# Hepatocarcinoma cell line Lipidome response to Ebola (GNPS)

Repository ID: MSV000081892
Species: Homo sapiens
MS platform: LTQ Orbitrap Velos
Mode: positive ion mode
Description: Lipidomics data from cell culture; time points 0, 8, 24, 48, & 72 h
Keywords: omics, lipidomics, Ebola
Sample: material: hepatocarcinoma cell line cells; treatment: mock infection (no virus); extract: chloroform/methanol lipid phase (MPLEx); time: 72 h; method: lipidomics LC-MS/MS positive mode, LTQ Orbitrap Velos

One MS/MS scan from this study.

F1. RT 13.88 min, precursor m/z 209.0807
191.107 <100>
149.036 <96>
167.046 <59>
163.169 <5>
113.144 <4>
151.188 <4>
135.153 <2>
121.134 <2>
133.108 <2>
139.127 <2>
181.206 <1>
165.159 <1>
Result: Reads as siloxane background ion. A better scan would help confirm this.
